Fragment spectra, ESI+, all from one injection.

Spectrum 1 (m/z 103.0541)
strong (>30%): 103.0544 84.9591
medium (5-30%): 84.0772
Best ion formula, uncertain: C8H7+. May be an in-source fragment. It comes off at 1.0 min.

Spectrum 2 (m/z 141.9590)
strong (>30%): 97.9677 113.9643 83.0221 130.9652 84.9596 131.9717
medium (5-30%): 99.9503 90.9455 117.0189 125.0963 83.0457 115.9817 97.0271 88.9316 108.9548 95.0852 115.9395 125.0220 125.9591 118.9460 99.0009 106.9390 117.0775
Likely inorganic or metal-containing ion. It comes off at 1.0 min.

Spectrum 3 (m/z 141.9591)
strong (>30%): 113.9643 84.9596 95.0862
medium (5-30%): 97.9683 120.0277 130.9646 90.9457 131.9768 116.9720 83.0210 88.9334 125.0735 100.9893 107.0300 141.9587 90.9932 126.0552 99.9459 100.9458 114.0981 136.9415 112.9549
Likely inorganic or metal-containing ion. It comes off at 1.0 min.

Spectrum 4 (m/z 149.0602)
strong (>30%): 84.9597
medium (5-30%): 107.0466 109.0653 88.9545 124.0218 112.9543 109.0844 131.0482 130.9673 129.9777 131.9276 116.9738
Composition C9H9O2+; not identified further. Some main peaks are unassigned, so the spectrum may be mixed. It comes off at 1.1 min.

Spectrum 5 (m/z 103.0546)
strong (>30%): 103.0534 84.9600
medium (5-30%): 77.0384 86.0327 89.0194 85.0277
Best ion formula, uncertain: C8H7+. A better scan would help confirm this. It comes off at 1.1 min.

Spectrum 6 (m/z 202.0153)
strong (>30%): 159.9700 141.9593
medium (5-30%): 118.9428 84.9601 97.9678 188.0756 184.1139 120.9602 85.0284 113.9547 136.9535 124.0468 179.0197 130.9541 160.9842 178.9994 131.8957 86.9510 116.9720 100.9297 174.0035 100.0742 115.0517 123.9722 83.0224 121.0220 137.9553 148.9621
Likely inorganic or metal-containing ion. It comes off at 1.1 min.

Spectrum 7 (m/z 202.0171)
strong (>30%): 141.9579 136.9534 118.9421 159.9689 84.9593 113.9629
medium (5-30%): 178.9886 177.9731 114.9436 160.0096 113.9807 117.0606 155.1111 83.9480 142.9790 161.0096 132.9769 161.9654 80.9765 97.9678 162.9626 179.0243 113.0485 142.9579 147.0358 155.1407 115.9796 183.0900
Likely inorganic or metal-containing ion. It comes off at 1.2 min.

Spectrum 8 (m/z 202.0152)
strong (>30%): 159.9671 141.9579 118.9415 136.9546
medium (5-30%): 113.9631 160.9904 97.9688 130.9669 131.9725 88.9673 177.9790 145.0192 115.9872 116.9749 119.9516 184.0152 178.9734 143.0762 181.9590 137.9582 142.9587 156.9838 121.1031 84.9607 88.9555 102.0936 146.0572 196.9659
Likely inorganic or metal-containing ion. It comes off at 1.2 min.

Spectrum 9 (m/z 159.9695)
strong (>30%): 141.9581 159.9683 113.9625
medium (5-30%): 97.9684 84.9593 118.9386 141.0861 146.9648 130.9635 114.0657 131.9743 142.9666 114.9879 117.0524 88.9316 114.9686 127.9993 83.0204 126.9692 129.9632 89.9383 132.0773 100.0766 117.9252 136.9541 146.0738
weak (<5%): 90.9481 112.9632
Likely inorganic or metal-containing ion. It comes off at 1.3 min.

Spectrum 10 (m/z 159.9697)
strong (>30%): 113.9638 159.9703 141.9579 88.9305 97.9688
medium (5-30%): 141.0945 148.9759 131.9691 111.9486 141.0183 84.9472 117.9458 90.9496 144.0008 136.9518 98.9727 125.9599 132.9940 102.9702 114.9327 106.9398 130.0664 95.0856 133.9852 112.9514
Likely inorganic or metal-containing ion. It comes off at 1.3 min.

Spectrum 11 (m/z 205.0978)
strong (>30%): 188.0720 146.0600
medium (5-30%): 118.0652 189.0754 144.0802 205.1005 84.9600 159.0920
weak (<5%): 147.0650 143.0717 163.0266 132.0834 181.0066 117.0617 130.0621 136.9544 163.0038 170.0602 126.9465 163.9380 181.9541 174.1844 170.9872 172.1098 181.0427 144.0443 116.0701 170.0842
Likely Tryptophan, NC(Cc1c[nH]c2ccccc12)C(=O)O (C11H12N2O2, [M+H]+). Likely class: Indoles and derivatives. A better scan would help confirm this. It comes off at 1.3 min.
Peak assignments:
  118.0652 C8H8N+ from *c1c[nH]c2ccccc12
  144.0802 C10H10N+ (loss of CH3NO2)
  146.0600 C9H8NO+ (loss of C2H5NO)
  159.0920 C10H11N2+ tryptophan immonium
  188.0720 C11H10NO2+ (loss of NH3)
Candidates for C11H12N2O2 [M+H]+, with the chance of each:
  Tryptophan, NC(Cc1c[nH]c2ccccc12)C(=O)O: 87%
  other: 13%

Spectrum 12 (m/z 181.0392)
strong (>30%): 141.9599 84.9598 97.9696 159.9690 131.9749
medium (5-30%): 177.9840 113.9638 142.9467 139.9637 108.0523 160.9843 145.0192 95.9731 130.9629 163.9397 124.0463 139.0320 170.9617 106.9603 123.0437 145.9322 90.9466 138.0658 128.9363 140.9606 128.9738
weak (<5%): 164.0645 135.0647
Likely inorganic or metal-containing ion. It comes off at 1.3 min.

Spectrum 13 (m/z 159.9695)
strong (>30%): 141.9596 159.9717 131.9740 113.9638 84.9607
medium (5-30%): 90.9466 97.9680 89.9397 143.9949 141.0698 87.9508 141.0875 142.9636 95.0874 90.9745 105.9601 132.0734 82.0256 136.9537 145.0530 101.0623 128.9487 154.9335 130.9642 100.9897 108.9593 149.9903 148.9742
Likely inorganic or metal-containing ion. It comes off at 1.3 min.

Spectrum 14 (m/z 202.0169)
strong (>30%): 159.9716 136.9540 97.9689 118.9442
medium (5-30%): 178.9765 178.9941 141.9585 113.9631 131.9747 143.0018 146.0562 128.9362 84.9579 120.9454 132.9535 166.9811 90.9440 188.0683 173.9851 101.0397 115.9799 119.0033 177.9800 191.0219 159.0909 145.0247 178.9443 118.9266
Likely inorganic or metal-containing ion. It comes off at 1.3 min.

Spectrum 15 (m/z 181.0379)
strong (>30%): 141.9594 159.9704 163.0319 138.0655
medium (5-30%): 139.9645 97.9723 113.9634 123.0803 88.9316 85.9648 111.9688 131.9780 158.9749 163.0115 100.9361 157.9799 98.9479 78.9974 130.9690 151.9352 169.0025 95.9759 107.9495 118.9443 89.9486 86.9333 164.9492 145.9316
Likely inorganic or metal-containing ion. It comes off at 1.3 min.

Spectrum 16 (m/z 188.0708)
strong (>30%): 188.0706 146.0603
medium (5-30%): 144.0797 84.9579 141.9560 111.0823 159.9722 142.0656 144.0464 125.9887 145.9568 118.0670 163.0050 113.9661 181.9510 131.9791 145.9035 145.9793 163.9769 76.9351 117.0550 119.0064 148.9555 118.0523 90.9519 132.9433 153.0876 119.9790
Composition C11H10NO2+; not identified further. It comes off at 1.3 min.

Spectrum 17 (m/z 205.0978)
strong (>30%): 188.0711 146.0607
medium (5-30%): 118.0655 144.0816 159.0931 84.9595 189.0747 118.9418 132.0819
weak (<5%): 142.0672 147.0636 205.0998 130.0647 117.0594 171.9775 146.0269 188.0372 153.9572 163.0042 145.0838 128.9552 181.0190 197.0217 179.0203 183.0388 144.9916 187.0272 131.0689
Likely Tryptophan, NC(Cc1c[nH]c2ccccc12)C(=O)O (C11H12N2O2, [M+H]+). Likely class: Indoles and derivatives. A better scan would help confirm this. It comes off at 1.3 min.
Peak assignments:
  118.0655 C8H8N+ from *c1c[nH]c2ccccc12
  132.0819 C9H10N+ from *Cc1c[nH]c2ccccc12
  144.0816 C10H10N+ (loss of CH3NO2)
  146.0607 C9H8NO+ (loss of C2H5NO)
  188.0711 C11H10NO2+ (loss of NH3)
  205.0998 precursor
Candidates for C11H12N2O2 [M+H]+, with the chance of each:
  Tryptophan, NC(Cc1c[nH]c2ccccc12)C(=O)O: 87%
  other: 13%

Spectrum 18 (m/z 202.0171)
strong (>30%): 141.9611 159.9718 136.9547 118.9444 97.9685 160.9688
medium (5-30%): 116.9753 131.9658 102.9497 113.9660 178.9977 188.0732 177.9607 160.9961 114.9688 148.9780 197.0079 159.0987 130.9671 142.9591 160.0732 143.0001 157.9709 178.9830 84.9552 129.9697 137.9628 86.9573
Likely inorganic or metal-containing ion. It comes off at 1.3 min.

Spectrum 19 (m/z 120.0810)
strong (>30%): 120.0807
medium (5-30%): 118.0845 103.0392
Best ion formula, uncertain: C8H10N+. A better scan would help confirm this. It comes off at 1.3 min.

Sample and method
Source: Homo sapiens
Instrument: maXis 4G
Preparation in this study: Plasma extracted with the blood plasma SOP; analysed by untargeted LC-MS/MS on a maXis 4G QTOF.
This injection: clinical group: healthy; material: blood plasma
Study: Nobel twin study blood plasma
